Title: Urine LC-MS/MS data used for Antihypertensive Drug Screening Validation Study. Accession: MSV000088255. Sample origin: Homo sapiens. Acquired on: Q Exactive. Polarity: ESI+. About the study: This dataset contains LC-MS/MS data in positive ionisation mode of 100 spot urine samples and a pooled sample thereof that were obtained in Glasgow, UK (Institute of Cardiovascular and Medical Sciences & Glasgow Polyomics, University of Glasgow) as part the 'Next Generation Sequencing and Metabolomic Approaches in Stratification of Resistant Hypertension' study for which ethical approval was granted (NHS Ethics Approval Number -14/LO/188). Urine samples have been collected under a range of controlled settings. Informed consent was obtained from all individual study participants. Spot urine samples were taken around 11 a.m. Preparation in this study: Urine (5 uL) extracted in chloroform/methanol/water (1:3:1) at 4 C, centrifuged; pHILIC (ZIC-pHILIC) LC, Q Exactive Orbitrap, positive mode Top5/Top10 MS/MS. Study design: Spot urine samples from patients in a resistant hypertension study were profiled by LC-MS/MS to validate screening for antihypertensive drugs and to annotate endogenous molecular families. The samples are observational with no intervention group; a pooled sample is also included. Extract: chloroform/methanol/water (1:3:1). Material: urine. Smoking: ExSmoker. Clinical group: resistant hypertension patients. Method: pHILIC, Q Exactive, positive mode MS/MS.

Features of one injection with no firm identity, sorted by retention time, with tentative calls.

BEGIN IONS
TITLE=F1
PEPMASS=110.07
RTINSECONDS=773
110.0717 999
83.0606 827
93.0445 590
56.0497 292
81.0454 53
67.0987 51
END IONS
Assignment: Low-mass fragments fit 93.0445 C5H5N2+, 83.0606 C4H7N2+, 81.0454 C4H5N2+, 56.0497 C3H6N+.

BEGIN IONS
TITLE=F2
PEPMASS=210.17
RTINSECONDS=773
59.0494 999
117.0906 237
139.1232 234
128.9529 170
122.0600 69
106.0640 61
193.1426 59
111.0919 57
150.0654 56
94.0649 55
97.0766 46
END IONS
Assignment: Low-mass fragments fit 139.1232 C8H15N2+, 111.0919 C6H11N2+.

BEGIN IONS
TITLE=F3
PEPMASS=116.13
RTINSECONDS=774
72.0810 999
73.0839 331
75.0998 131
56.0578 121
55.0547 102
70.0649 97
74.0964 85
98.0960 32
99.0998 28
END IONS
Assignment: Low-mass fragments fit 74.0964 C4H12N+, 72.0810 C4H10N+.

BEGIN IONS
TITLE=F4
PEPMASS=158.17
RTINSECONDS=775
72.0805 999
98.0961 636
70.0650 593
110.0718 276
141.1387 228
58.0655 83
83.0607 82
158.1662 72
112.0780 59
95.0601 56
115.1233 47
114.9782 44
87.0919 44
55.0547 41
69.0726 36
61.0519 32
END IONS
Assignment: Unassigned.

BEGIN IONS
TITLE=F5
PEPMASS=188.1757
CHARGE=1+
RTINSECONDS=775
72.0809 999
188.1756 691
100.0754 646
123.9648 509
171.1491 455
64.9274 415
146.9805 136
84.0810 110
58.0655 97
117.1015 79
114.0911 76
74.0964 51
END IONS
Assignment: Low-mass fragments fit 171.1491 C9H19N2O+, 114.0911 C6H12NO+, 100.0754 C5H10NO+, 84.0810 C5H10N+, 74.0964 C4H12N+, 72.0809 C4H10N+, 58.0655 C3H8N+.

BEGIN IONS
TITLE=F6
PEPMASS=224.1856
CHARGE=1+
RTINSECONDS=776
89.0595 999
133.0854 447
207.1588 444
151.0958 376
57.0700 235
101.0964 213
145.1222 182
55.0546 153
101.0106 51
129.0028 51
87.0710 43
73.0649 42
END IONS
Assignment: Not annotated.

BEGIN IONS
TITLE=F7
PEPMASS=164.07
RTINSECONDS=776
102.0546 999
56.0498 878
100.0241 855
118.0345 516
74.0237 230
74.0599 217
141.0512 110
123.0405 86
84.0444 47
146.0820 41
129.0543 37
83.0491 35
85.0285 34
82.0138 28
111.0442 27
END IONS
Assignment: Low-mass fragments fit 74.0599 C3H8NO+, 74.0237 C2H4NO2+, 56.0498 C3H6N+.

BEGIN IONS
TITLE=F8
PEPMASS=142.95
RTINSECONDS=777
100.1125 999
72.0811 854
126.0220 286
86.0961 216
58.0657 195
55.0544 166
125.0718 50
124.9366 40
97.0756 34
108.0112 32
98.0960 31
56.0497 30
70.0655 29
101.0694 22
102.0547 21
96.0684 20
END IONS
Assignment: Unknown.

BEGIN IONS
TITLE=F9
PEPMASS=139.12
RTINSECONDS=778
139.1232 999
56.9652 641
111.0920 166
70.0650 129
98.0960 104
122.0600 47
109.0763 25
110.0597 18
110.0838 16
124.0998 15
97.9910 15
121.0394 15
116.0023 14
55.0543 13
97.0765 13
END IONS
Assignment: Not annotated.

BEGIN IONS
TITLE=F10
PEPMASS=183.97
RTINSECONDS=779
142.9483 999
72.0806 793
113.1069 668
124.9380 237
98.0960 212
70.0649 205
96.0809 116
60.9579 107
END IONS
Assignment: Likely inorganic or metal-containing ion. A better scan would help confirm this.

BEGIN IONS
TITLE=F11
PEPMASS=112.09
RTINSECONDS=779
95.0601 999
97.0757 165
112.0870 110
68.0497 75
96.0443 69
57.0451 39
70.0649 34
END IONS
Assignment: No confident match or formula.

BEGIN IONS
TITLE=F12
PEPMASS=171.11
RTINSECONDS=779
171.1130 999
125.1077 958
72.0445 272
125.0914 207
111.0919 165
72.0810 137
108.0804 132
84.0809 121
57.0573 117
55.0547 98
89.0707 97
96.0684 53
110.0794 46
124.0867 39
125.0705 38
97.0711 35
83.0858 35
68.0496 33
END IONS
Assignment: Low-mass fragments fit 89.0707 C3H9N2O+, 72.0810 C4H10N+.

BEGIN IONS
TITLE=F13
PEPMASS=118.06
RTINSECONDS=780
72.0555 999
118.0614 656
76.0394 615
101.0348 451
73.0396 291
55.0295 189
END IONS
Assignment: Low-mass fragments fit 101.0348 C3H5N2O2+, 76.0394 C2H6NO2+, 73.0396 C2H5N2O+, 72.0555 C2H6N3+, 55.0295 C2H3N2+.

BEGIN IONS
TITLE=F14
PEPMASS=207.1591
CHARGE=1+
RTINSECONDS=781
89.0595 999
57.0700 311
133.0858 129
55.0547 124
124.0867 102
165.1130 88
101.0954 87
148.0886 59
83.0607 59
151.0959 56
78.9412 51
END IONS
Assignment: Low-mass fragments fit 133.0858 C6H13O3+, 124.0867 C6H10N3+, 89.0595 C4H9O2+, 83.0607 C4H7N2+, 57.0700 C4H9+. Possible markers: 89.0595 (polyethylene glycol unit).

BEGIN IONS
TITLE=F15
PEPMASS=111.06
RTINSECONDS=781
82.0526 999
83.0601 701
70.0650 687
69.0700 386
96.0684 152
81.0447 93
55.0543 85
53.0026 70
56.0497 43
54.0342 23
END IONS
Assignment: No confident match or formula.
